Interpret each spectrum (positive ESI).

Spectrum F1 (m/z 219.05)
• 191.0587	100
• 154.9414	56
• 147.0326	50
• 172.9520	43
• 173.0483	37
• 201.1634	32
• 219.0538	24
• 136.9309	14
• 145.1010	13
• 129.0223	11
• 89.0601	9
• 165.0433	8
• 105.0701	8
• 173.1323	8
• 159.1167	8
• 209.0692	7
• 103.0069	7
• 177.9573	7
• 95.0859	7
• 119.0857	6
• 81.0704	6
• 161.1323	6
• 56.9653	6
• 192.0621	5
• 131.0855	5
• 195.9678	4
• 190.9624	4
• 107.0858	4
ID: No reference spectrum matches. No formula scored well. Eluted at 35.9 min.

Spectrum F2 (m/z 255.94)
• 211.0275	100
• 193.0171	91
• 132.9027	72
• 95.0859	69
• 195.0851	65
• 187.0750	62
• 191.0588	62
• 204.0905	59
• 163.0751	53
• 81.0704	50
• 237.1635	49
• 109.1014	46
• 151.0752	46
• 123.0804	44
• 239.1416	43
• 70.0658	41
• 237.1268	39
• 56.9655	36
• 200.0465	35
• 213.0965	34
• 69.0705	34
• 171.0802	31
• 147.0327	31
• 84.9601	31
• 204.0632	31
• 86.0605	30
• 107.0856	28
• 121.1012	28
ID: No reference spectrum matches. No formula scored well. Eluted at 35.9 min.

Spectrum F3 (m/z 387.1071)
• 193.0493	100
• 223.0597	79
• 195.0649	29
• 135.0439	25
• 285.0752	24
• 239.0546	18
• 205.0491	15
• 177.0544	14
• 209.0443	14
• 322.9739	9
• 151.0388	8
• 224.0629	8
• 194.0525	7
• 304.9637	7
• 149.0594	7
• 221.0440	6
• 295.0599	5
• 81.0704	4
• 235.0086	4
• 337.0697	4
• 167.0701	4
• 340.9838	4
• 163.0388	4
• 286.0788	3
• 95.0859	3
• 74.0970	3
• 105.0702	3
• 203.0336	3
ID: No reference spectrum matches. No formula scored well. Eluted at 35.9 min.

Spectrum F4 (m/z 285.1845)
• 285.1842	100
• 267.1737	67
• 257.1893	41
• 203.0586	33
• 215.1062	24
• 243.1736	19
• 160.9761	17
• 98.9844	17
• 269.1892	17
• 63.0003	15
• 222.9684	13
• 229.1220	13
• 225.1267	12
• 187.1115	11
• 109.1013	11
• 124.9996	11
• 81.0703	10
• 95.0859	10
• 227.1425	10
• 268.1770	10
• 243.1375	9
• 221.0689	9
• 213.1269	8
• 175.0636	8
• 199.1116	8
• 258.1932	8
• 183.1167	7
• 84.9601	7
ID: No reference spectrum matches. No formula scored well. By mass alone: 109.1013 C8H13+, 95.0859 C7H11+. Eluted at 35.9 min.

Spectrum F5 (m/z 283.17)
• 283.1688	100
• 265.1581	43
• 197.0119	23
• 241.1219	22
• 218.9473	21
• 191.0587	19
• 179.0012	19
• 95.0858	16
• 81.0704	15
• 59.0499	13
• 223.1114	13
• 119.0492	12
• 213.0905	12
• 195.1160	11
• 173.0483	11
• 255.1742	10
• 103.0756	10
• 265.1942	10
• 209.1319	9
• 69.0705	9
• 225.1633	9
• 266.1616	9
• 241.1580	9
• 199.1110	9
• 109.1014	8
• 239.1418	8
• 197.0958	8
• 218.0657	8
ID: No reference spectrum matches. No formula scored well. By mass alone: 109.1014 C8H13+, 103.0756 C5H11O2+, 95.0858 C7H11+. Eluted at 35.9 min.

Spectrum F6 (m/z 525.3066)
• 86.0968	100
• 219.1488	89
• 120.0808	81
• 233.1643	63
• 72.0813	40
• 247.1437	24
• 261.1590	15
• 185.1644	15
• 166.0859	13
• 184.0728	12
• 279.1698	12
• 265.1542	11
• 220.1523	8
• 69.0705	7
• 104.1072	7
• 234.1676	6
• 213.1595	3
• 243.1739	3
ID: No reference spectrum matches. No formula scored well. By mass alone: 120.0808 C8H10N+, 104.1072 C5H14NO+. Eluted at 35.9 min.

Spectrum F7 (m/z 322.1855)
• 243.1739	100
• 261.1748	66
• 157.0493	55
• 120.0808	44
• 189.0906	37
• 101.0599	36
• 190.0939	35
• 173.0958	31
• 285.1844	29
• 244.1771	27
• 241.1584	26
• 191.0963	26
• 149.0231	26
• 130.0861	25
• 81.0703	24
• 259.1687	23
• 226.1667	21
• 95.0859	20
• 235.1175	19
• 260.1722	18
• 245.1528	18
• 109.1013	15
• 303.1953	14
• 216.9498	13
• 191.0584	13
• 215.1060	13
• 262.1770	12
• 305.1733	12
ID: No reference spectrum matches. No formula scored well. By mass alone: 130.0861 C6H12NO2+, 120.0808 C8H10N+, 109.1013 C8H13+, 101.0599 C5H9O2+, 95.0859 C7H11+. Eluted at 35.9 min.

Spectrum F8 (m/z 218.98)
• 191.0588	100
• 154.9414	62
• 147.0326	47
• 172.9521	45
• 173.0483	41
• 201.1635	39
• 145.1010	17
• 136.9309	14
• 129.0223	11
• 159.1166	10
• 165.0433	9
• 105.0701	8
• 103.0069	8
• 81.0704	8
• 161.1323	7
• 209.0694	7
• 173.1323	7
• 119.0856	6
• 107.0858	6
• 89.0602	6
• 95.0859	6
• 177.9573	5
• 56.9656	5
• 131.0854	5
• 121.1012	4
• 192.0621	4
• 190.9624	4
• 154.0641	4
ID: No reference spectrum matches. No formula scored well. Eluted at 35.8 min.

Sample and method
Organism or sample type: Aspergillus wentii
MS platform: Q Exactive
Study: FAC-MS A terreus
Keywords: FAC-MS
